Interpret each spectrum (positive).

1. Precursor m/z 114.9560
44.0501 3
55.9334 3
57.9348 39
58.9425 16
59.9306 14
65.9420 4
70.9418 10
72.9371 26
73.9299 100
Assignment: Reads as inorganic or metal-containing ion.

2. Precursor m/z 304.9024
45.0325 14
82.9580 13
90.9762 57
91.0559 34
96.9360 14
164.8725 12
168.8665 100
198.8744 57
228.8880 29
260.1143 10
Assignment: Reads as inorganic or metal-containing ion.

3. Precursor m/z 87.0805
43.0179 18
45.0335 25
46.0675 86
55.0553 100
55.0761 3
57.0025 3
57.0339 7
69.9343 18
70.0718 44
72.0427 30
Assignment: Ion C5H11O+, likely [M+H]+ of C5H10O; structure open. Some main peaks are unassigned, so the spectrum may be mixed.

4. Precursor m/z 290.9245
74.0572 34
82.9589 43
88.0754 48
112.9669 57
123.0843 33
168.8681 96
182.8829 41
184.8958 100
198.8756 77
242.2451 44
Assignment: By mass alone: 88.0754 C4H10NO+. No formula scored well. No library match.

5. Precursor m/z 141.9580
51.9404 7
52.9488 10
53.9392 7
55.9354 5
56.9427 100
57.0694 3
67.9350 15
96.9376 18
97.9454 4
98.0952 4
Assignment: Reads as inorganic or metal-containing ion.

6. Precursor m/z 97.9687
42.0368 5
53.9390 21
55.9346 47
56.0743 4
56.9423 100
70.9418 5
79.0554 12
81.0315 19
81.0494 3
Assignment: Reads as inorganic or metal-containing ion.

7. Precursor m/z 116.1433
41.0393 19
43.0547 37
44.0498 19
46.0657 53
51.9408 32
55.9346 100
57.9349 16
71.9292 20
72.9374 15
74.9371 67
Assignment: Ion C7H18N+, likely [M+H]+ of C7H17N; structure open. Some main peaks are unassigned, so the spectrum may be mixed.

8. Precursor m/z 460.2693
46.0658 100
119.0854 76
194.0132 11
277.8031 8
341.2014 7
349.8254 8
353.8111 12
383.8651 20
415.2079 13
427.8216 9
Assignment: Ion formula probably C26H38NO6+. A better scan would help confirm this.
Peak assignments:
  46.0658: C2H8N+
  119.0854: C9H11+

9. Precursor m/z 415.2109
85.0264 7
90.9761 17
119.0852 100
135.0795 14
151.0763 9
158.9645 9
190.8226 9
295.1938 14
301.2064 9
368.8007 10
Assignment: Ion formula probably C24H31O6+.
Peak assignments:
  119.0852: C9H11+
  135.0795: C9H11O+
Chance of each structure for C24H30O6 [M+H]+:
  Austinoneol, C=C1C2(C)CC3=C(C)C4(C=CC(=O)OC4(C)C)CCC3(C)C1(C(=O)OC)C(=O)C2O: 0.14
  something else: 0.86

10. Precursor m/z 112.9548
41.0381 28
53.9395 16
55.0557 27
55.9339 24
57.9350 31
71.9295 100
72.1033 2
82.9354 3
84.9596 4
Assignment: Reads as inorganic or metal-containing ion.

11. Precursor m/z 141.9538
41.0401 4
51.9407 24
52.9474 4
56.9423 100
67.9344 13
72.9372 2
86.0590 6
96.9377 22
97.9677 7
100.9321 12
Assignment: Reads as inorganic or metal-containing ion.

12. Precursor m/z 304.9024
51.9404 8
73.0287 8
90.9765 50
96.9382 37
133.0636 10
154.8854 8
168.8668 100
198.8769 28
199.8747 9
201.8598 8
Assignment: Reads as inorganic or metal-containing ion.

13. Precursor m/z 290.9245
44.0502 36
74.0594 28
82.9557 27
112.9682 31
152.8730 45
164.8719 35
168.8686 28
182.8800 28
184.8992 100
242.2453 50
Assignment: Reads as inorganic or metal-containing ion.

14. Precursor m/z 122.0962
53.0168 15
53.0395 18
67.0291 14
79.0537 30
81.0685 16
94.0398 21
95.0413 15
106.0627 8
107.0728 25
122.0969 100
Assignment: Ion formula C8H12N+; adduct and structure open.

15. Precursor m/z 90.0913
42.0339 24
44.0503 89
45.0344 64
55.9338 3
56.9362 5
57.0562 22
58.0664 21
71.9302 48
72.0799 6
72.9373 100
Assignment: Ion formula probably C4H12NO+. The call may need more than this one scan.
Peak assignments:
  42.0339: C2H4N+ (loss of C2H8O)
  44.0503: C2H6N+ (loss of C2H6O)
  45.0344: C2H5O+ (loss of C2H7N)
  72.0799: C4H10N+ (loss of H2O)
Chance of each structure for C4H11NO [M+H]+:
  2-(ethylamino)ethanol, CCNCCO: 0.25
  Dimethylethanolamine, CN(C)CCO: 0.14
  something else: 0.61

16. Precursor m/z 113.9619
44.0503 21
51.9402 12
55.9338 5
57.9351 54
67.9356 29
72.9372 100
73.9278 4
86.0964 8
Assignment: Reads as inorganic or metal-containing ion.

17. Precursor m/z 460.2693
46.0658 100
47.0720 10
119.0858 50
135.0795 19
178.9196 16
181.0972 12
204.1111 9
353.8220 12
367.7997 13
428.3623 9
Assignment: Ion formula probably C26H38NO6+.
Peak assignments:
  46.0658: C2H8N+
  119.0858: C9H11+
  135.0795: C9H11O+

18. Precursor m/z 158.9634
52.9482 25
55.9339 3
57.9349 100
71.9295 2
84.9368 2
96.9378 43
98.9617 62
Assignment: Reads as inorganic or metal-containing ion.

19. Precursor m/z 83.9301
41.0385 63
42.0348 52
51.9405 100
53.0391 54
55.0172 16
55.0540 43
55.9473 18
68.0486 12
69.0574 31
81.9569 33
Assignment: No formula scored well. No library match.

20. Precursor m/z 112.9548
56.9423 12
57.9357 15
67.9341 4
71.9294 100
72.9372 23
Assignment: Reads as inorganic or metal-containing ion.

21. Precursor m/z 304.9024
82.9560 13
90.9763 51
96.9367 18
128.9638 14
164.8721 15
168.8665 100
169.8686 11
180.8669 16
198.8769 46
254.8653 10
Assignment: Reads as inorganic or metal-containing ion.

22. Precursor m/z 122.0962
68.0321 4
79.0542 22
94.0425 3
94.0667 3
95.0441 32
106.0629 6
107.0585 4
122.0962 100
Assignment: Ion formula C8H12N+; adduct and structure open.

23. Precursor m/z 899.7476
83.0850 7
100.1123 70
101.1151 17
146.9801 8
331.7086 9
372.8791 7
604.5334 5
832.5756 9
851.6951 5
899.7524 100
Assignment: By mass alone: 100.1123 C6H14N+, 83.0850 C6H11+. No formula scored well. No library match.

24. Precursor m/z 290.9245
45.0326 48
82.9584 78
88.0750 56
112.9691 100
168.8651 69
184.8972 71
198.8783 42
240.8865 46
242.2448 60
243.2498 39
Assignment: No formula scored well. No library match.

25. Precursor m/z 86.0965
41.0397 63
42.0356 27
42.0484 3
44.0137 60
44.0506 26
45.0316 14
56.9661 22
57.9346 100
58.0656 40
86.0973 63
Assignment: Ion formula C5H12N+; adduct and structure open. A better scan would help confirm this. Some main peaks are unassigned, so the spectrum may be mixed.

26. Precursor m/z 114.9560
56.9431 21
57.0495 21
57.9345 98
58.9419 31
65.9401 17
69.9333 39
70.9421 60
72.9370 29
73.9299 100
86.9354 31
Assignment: Reads as inorganic or metal-containing ion.

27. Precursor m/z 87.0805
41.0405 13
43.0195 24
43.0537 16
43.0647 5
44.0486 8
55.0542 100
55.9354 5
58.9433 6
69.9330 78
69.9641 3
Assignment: Ion C5H11O+, likely [M+H]+ of C5H10O; structure open. The call may need more than this one scan.
Peak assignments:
  43.0537: C3H7+ (loss of C2H4O)
  55.0542: C4H7+ (loss of CH4O)
Chance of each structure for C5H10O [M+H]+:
  2-Pentanone, CCCC(C)=O: 0.07
  PRENOL, CC(C)=CCO: 0.04
  2-penten-1-ol, CCC=CCO: 0.03
  something else: 0.86

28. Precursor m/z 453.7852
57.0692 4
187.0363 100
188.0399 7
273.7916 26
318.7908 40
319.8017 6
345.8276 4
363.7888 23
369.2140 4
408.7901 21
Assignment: Reads as inorganic or metal-containing ion.

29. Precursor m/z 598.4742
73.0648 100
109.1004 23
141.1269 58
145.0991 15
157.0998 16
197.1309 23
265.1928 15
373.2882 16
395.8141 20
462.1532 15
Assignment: By mass alone: 141.1269 C9H17O+, 73.0648 C4H9O+. No formula scored well. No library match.

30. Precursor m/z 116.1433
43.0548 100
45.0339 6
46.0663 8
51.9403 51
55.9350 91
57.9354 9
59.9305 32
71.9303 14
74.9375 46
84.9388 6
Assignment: Ion formula C7H18N+; adduct and structure open. Some main peaks are unassigned, so the spectrum may be mixed.

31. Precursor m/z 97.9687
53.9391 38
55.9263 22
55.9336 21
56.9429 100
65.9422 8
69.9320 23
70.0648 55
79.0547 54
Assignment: Reads as inorganic or metal-containing ion.

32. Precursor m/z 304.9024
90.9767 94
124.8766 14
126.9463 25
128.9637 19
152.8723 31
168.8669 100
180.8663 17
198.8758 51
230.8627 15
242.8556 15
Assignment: Reads as inorganic or metal-containing ion.

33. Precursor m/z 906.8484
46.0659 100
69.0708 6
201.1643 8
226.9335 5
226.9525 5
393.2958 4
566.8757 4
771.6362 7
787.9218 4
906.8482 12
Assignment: Ion formula probably C57H112NO6+. Class: Glycerolipids.
Peak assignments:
  201.1643: C15H21+
  906.8482: precursor

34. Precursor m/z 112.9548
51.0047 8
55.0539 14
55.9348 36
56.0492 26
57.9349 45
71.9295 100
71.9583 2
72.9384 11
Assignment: Reads as inorganic or metal-containing ion.

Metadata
Sample origin: Homo sapiens
Instrument: 6545 Q-TOF LC/MS
Project: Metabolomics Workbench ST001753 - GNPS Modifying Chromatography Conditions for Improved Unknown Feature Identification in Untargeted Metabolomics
Tags: GNPS
